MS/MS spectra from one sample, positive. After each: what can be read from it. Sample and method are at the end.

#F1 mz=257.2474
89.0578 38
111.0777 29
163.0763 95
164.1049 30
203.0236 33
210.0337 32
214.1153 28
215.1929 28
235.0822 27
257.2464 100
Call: Tentative composition C16H33O2+. A better scan would help confirm this. Some main peaks are unassigned, so the spectrum may be mixed. tR 72 s.

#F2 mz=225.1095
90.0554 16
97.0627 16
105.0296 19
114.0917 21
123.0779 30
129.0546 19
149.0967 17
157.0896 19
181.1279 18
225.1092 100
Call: Tentative composition C10H18NaO4+. tR 74 s.

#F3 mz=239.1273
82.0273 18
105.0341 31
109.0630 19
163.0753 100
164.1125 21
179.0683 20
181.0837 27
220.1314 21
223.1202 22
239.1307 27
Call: The ion is C13H19O4+. A better scan would help confirm this. Some main peaks are unassigned, so the spectrum may be mixed. tR 89 s.

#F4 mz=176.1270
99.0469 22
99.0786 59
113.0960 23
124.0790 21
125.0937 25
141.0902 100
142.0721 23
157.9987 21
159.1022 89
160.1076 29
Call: The ion is C8H18NO3+. A better scan would help confirm this. Some main peaks are unassigned, so the spectrum may be mixed. tR 95 s.

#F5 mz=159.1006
82.0633 13
95.0307 11
95.0850 12 C7H11+
97.0637 32 C6H9O+
98.0660 13
111.9677 10
113.9622 12
124.1077 12
132.0823 10
141.0900 100 C8H13O2+
Call: Tentative composition C8H15O3+. A better scan would help confirm this. tR 89 s.

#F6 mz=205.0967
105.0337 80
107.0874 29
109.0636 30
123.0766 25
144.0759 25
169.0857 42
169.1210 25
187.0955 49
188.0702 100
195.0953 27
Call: Tentative composition C11H13N2O2+. Some main peaks are unassigned, so the spectrum may be mixed. tR 91 s.

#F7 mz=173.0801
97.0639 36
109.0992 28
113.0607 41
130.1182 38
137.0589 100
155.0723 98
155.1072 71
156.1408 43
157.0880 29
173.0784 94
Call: Mass differences fit 2 H2O to 137.0589. tR 99 s.

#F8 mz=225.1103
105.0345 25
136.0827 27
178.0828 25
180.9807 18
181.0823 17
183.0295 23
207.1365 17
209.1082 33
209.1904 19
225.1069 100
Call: Not annotated. tR 80 s.

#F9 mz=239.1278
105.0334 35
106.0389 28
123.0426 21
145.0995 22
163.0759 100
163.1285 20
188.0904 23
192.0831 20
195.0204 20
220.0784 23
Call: The ion is C13H19O4+. A better scan would help confirm this. Some main peaks are unassigned, so the spectrum may be mixed. tR 57 s.

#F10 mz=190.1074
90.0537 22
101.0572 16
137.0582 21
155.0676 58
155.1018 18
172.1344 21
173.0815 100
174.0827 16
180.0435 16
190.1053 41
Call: Tentative composition C8H16NO4+. tR 107 s.

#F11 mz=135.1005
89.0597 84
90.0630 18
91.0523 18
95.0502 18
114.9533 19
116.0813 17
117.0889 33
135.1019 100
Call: Mass differences fit H2O to 117.0889. By mass alone: 89.0597 C4H9O2+. tR 53 s.

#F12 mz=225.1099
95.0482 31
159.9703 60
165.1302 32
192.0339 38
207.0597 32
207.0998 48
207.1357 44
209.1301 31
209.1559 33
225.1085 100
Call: No annotation. tR 64 s.

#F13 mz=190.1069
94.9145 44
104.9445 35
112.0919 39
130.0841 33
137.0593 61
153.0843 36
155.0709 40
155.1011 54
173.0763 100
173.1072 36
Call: Tentative composition C8H16NO4+. A better scan would help confirm this. Some main peaks are unassigned, so the spectrum may be mixed. tR 64 s.

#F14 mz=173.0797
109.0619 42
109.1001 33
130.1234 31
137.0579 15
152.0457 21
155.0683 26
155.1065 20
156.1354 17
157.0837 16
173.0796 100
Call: Mass differences fit H2O to 155.0683, 2 H2O to 137.0579, CH2O2 + H2O to 109.0619. tR 100 s.

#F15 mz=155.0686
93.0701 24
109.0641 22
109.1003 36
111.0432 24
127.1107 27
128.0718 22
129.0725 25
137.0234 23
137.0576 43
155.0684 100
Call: Mass differences fit H2O to 137.0576. By mass alone: 93.0701 C7H9+. tR 110 s.

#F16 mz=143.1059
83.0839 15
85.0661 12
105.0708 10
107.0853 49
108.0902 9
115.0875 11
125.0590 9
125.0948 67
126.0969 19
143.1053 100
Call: The ion is C8H15O2+. A better scan would help confirm this. tR 49 s.

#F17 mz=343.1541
105.0312 37
106.0327 6
139.0460 6
163.0742 100 C10H11O2+
164.0798 15
181.0785 7
183.0973 35
184.9871 6
272.1067 6
305.0267 6
Call: Likely Di(propylene glycol) dibenzoate, CC(COCC(C)OC(=O)c1ccccc1)OC(=O)c1ccccc1 or a close isomer (C20H22O5, [M+H]+). Likely class: Benzene and substituted derivatives. tR 50 s.
Chance of each structure for C20H22O5 [M+H]+: Di(propylene glycol) dibenzoate, CC(COCC(C)OC(=O)c1ccccc1)OC(=O)c1ccccc1 (43%); 3-(3-benzoyloxypropoxy)propyl benzoate, O=C(OCCCOCCCOC(=O)c1ccccc1)c1ccccc1 (7%); 2-(2-benzoyloxypropoxy)propyl benzoate, CC(COC(=O)c1ccccc1)OCC(C)OC(=O)c1ccccc1 (6%); none of these (44%)

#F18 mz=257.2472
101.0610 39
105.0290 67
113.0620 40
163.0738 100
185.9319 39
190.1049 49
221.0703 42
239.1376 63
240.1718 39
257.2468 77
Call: Tentative composition C16H33O2+. A better scan would help confirm this. Some main peaks are unassigned, so the spectrum may be mixed. tR 70 s.

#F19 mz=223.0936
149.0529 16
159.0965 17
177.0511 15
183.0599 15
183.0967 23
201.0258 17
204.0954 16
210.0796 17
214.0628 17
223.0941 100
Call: Tentative composition C10H16NaO4+. A better scan would help confirm this. Some main peaks are unassigned, so the spectrum may be mixed. tR 110 s.

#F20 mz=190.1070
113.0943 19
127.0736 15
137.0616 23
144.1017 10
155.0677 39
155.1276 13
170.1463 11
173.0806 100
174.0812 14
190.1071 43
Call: The ion is C8H16NO4+. tR 109 s.

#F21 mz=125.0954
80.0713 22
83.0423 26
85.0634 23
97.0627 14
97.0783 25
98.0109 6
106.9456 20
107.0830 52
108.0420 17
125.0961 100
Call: The ion is C8H13O+. A better scan would help confirm this. tR 61 s.

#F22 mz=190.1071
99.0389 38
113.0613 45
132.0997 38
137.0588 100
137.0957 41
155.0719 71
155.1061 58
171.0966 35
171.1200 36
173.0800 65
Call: The ion is C8H16NO4+. Some main peaks are unassigned, so the spectrum may be mixed. tR 59 s.

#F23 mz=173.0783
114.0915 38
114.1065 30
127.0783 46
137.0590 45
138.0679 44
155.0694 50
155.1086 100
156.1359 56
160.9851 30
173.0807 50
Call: Tentative composition C6H14NaO4+. The call may need more than this one scan. Some main peaks are unassigned, so the spectrum may be mixed. tR 83 s.

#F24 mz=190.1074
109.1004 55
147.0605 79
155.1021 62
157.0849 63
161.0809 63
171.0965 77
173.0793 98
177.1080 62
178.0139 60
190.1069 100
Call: Tentative composition C8H16NO4+. Some main peaks are unassigned, so the spectrum may be mixed. tR 80 s.

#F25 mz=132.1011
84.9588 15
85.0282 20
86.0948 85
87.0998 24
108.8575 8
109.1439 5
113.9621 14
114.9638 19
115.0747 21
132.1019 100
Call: Mass differences fit NH3 to 115.0747, CH2O2 to 86.0948. tR 88 s.

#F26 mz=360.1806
105.0326 23 C7H5O+
106.0358 5
157.0895 5
163.0751 100 C10H11O2+
164.0782 19
343.1517 4 C20H23O5+
Call: The ion is C20H26NO5+. A better scan would help confirm this. tR 54 s.

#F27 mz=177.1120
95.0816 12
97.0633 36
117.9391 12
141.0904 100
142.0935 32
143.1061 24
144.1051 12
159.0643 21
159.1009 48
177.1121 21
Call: The ion is C8H17O4+. tR 58 s.

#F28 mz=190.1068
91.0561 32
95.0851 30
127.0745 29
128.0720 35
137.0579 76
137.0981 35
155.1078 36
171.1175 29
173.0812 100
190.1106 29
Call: The ion is C8H16NO4+. A better scan would help confirm this. Some main peaks are unassigned, so the spectrum may be mixed. tR 97 s.

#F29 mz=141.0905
81.0677 19
95.0864 8
97.0641 85 C6H9O+
99.0805 8 C6H11O+
100.0326 8
113.0241 8
117.0429 9
123.0790 12 C8H11O+
139.0485 8
141.0907 100 C8H13O2+ (precursor)
Call: Tentative composition C8H13O2+. tR 102 s.
Chance of each structure for C8H12O2 [M+H]+: Dimedone, CC1(C)CC(=O)CC(=O)C1 (10%); none of these (90%)

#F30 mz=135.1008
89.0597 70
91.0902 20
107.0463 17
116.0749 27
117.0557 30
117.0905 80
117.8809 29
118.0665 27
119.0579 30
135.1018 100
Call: Tentative composition C6H15O3+. A better scan would help confirm this. tR 52 s.

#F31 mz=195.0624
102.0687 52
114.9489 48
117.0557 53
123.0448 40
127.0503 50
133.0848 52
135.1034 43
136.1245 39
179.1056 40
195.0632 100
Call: Tentative composition C8H12NaO4+. Another ion of the same compound would help confirm this. Some main peaks are unassigned, so the spectrum may be mixed. tR 81 s.

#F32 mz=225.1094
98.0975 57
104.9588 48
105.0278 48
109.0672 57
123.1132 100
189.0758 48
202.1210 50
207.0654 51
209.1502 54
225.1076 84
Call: Tentative composition C10H18NaO4+. The call may need more than this one scan. Some main peaks are unassigned, so the spectrum may be mixed. tR 69 s.

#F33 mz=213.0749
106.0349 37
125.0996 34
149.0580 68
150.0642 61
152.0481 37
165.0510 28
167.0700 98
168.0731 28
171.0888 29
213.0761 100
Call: Tentative composition C10H13O5+. A better scan would help confirm this. Some main peaks are unassigned, so the spectrum may be mixed. tR 64 s.

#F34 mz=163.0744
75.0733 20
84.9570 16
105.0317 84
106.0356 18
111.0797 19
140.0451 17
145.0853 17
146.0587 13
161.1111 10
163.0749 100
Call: The ion is C10H11O2+. A better scan would help confirm this. Some main peaks are unassigned, so the spectrum may be mixed. tR 88 s.

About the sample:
Organism or sample type: Homo sapiens
Mass spectrometer: maXis
Preparation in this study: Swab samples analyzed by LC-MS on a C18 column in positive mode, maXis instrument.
Method: C18 column, positive mode, maXis
Material: skin swab, foot
Project: Surferbiome London
MassIVE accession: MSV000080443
